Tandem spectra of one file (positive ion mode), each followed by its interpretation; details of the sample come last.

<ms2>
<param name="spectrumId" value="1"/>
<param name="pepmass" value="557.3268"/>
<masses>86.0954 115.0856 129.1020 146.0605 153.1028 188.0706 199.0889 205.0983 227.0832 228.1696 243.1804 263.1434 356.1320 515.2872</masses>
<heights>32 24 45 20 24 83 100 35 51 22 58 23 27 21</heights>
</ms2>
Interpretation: Low-mass fragments fit 115.0856 C5H11N2O+, 86.0954 C5H12N+. Possible markers: 86.0954 (leucine or isoleucine immonium). Formula: undetermined. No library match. Retention 5.0 min.

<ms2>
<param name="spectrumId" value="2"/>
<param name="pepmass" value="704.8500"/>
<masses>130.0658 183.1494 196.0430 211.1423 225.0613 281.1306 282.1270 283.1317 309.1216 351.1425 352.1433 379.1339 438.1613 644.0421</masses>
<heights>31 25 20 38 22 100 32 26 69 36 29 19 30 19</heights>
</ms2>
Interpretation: Formula: undetermined. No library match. Retention 5.2 min.

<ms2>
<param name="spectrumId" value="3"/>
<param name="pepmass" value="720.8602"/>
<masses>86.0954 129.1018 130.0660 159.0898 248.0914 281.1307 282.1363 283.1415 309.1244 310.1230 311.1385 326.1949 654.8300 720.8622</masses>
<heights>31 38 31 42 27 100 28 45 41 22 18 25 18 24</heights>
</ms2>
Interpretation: Low-mass fragments fit 86.0954 C5H12N+. Possible markers: 86.0954 (leucine or isoleucine immonium). Formula: undetermined. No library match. Retention 5.1 min.

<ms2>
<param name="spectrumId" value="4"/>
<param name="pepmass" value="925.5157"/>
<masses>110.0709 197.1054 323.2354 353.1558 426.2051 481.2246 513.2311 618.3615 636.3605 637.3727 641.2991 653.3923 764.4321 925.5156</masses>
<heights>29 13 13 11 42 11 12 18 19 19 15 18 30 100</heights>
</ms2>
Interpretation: Formula: undetermined. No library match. Retention 5.0 min.

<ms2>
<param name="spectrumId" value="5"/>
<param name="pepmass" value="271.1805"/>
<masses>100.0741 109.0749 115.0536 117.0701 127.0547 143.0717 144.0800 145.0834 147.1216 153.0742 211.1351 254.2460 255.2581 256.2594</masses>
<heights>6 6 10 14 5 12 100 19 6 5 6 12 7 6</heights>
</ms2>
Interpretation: Tentative composition C17H23N2O+. Class: Indoles and derivatives. Retention 5.5 min.
Peaks: m/z 100.0741 C5H10NO+ (loss of C12H13N) | m/z 109.0749 C6H9N2+ (loss of C11H14O) | m/z 115.0536 C9H7+ (loss of C8H16N2O) | m/z 117.0701 C9H9+ (loss of C8H14N2O) | m/z 127.0547 C10H7+ (loss of C7H16N2O) | m/z 144.0800 C10H10N+ (loss of C7H13NO)

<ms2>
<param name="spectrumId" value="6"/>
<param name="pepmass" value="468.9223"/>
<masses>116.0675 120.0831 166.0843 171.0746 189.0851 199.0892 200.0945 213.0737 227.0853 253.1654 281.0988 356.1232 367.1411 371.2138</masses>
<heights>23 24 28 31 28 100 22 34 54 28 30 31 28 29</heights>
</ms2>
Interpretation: Formula: undetermined. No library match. Retention 4.6 min.

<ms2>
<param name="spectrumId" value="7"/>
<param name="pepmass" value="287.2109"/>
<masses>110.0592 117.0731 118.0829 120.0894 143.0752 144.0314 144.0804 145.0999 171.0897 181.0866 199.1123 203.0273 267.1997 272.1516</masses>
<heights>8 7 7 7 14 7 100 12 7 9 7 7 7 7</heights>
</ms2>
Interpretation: C18H27N2O+; most likely C18H26N2O as [M+H]+. No structure assigned. Class: Indoles and derivatives. Retention 6.1 min.
Peaks: m/z 110.0592 C6H8NO+ (loss of C12H19N) | m/z 144.0804 C10H10N+ (loss of C8H17NO) | m/z 145.0999 C11H13+ (loss of C7H14N2O) | m/z 199.1123 C14H15O+ (loss of C4H12N2)
Ranked candidates for C18H26N2O [M+H]+: tryptamine-C8:0, CCCCCCCC(=O)NCCc1c[nH]c2ccccc12, p=0.14 | other, p=0.86

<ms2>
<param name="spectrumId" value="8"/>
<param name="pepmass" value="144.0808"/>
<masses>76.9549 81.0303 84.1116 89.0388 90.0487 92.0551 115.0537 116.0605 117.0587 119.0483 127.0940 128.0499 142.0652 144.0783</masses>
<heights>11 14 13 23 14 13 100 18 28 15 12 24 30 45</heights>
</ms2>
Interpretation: The ion is C10H10N+. Possibly formed in the source. Retention 4.5 min.

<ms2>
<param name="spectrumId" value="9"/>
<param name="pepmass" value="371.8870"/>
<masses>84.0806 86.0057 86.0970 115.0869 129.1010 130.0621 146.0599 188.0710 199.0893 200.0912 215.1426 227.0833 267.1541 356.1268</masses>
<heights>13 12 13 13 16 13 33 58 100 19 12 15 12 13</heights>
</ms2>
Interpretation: Low-mass fragments fit 115.0869 C5H11N2O+, 86.0970 C5H12N+, 84.0806 C5H10N+. Formula: undetermined. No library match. Retention 4.9 min.

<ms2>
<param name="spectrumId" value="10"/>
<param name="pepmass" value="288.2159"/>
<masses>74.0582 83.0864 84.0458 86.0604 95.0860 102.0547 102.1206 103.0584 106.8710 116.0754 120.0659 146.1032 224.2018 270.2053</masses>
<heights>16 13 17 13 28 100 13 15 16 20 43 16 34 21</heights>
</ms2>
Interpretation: The ion is C15H30NO4+. Retention 5.5 min.

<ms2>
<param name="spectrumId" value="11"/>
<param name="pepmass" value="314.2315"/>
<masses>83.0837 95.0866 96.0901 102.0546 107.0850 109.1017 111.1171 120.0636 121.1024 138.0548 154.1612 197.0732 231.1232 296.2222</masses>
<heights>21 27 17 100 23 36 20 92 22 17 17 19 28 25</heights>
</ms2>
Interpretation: The ion is C17H32NO4+. Some main peaks are unassigned, so the spectrum may be mixed. Retention 4.4 min.

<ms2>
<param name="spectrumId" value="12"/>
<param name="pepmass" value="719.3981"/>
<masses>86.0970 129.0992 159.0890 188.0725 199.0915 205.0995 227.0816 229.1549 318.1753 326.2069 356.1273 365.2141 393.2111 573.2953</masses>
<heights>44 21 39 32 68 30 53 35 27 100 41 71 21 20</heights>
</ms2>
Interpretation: Low-mass fragments fit 86.0970 C5H12N+. Possible markers: 86.0970 (leucine or isoleucine immonium). Formula: undetermined. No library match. Retention 4.8 min.

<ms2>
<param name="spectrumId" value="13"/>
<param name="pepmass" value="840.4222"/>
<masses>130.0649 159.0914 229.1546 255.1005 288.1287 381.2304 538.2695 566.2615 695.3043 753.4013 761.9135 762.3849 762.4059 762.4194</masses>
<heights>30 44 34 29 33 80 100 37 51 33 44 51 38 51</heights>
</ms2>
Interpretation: Formula: undetermined. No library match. Retention 4.6 min.

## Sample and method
Source given for the study: environmental samples
Acquired on: maXis
Preparation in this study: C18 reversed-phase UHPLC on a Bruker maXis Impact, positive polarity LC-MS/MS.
Setting: cave
Material: bacterial isolate
Data set: Cave Bacteria Metabolic Profiling
